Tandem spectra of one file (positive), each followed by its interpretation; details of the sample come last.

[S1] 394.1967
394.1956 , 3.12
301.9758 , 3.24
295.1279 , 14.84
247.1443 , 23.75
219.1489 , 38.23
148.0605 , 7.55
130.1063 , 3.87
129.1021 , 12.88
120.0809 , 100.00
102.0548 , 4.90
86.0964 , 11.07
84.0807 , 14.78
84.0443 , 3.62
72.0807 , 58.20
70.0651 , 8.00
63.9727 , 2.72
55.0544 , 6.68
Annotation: Tentatively Val-Phe-Glu, CC(C)C(N)C(=O)NC(Cc1ccccc1)C(=O)NC(CCC(=O)O)C(=O)O or a related isomer (C19H27N3O6, [M+H]+). Estimated probability 0.52. Observed at 207 s.
Ranked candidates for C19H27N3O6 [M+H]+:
Val-Phe-Glu, CC(C)C(N)C(=O)NC(Cc1ccccc1)C(=O)NC(CCC(=O)O)C(=O)O (0.52)
other (0.48)
Fragment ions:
55.0544 C4H7+
70.0651 C4H8N+
72.0807 C4H10N+
84.0807 C5H10N+
86.0964 C5H12N+
102.0548 C4H8NO2+
120.0809 C8H10N+
129.1021 C6H13N2O+
148.0605 C5H10NO4+
219.1489 C13H19N2O+
247.1443 C14H19N2O2+
295.1279 C14H19N2O5+
394.1956 C19H28N3O6+ precursor

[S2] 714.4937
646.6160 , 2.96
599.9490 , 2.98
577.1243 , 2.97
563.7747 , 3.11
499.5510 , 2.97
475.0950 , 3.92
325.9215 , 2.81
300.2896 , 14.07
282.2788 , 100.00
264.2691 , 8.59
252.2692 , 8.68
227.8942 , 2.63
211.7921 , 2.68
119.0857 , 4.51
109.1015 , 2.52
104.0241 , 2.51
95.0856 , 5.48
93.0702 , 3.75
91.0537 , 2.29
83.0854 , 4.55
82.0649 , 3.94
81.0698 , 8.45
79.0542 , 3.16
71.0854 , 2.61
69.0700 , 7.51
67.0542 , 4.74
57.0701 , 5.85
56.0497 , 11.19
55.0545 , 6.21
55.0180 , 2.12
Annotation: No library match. Ranked ion formulas (unconfirmed): C42H68NO8+ (87% of fragment height). If right, neutral C42H67NO8, [M+H]+. If C42H68NO8+: fragments: 300.2896 C18H38NO2+, 282.2788 C18H36NO+, 264.2691 C18H34N+, 252.2692 C17H34N+, 119.0857 C9H11+, 95.0856 C7H11+, 83.0854 C6H11+, 81.0698 C6H9+, 69.0700 C5H9+, 67.0542 C5H7+, 57.0701 C4H9+, 56.0497 C3H6N+, 55.0545 C4H7+. Observed at 405 s.

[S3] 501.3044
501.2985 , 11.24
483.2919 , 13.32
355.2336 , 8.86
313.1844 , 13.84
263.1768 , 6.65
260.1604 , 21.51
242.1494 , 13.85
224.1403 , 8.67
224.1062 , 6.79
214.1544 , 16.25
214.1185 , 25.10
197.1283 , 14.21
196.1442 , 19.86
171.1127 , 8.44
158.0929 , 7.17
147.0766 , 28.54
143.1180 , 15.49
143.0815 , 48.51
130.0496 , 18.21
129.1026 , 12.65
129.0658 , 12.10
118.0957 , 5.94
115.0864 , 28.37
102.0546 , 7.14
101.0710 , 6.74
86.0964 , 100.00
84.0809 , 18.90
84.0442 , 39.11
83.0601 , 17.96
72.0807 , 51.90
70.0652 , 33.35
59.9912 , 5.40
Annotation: Ion formula probably C22H41N6O7+. This ion alone may not settle the call. Estimated probability 0.75. Observed at 225 s.
Fragment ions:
70.0652 C4H8N+
72.0807 C4H10N+
83.0601 C4H7N2+
84.0442 C4H6NO+
84.0809 C5H10N+
86.0964 C5H12N+
101.0710 C4H9N2O+
102.0546 C4H8NO2+
115.0864 C5H11N2O+
129.0658 C5H9N2O2+
129.1026 C6H13N2O+
130.0496 C5H8NO3+
143.0815 C6H11N2O2+
143.1180 C7H15N2O+
147.0766 C5H11N2O3+
158.0929 C6H12N3O2+
171.1127 C8H15N2O2+
196.1442 C10H18N3O+
197.1283 C10H17N2O2+
214.1185 C9H16N3O3+
214.1544 C10H20N3O2+
224.1062 C15H14NO+
242.1494 C11H20N3O3+
260.1604 C11H22N3O4+
355.2336 C17H31N4O4+
483.2919 C22H39N6O6+
501.2985 C22H41N6O7+ precursor

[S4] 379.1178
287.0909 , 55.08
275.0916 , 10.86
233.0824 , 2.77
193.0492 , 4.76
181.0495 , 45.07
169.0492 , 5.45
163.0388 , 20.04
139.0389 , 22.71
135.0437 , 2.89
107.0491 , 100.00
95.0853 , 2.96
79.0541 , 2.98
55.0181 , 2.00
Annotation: The ion is C22H19O6+. A better scan would help confirm this. Estimated probability 0.97. Observed at 375 s.
Fragment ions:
107.0491 C7H7O+
139.0389 C7H7O3+
163.0388 C9H7O3+
169.0492 C8H9O4+
181.0495 C9H9O4+
193.0492 C10H9O4+
275.0916 C15H15O5+
287.0909 C16H15O5+

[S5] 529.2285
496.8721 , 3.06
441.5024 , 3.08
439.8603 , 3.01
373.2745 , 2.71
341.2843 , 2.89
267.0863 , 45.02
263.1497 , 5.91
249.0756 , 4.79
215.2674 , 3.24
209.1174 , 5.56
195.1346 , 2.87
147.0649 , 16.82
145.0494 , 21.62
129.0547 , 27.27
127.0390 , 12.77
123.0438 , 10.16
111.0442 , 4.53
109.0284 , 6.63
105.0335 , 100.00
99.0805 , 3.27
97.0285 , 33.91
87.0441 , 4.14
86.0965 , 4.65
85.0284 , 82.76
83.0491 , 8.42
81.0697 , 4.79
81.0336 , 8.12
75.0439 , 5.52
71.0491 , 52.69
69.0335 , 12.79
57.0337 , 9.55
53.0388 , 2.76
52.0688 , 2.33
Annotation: Ion formula probably C25H37O12+. Estimated probability 0.51. Observed at 282 s.
Fragment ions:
57.0337 C3H5O+
69.0335 C4H5O+
71.0491 C4H7O+
75.0439 C3H7O2+
81.0336 C5H5O+
81.0697 C6H9+
83.0491 C5H7O+
85.0284 C4H5O2+
87.0441 C4H7O2+
97.0285 C5H5O2+
105.0335 C7H5O+
109.0284 C6H5O2+
111.0442 C6H7O2+
123.0438 C7H7O2+
127.0390 C6H7O3+
129.0547 C6H9O3+
145.0494 C6H9O4+
147.0649 C6H11O4+
209.1174 C12H17O3+
249.0756 C13H13O5+
263.1497 C12H23O6+
267.0863 C13H15O6+

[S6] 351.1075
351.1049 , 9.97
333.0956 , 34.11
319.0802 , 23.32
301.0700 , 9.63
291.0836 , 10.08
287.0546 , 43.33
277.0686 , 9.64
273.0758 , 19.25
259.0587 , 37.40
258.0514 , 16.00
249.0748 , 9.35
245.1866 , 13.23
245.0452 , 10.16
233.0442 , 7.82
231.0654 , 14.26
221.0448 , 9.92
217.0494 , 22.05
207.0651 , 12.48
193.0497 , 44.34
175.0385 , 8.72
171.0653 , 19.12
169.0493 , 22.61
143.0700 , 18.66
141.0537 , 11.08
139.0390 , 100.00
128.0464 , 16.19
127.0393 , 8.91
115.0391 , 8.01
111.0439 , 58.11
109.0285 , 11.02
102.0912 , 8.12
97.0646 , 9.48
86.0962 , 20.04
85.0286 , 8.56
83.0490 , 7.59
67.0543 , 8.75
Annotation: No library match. No formula scored well. Mass differences fit H2O to 333.0956, CH4O to 319.0802. Fragments with one fitting formula: 171.0653 C8H11O4+, 143.0700 C7H11O3+, 139.0390 C7H7O3+, 127.0393 C6H7O3+, 115.0391 C5H7O3+, 111.0439 C6H7O2+, 109.0285 C6H5O2+, 102.0912 C5H12NO+, 97.0646 C6H9O+, 86.0962 C5H12N+, 85.0286 C4H5O2+, 83.0490 C5H7O+, 67.0543 C5H7+. Possible markers: 86.0962 (leucine or isoleucine immonium). Observed at 278 s.

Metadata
Organism or sample type: Mus musculus
Instrument: Q Exactive
Study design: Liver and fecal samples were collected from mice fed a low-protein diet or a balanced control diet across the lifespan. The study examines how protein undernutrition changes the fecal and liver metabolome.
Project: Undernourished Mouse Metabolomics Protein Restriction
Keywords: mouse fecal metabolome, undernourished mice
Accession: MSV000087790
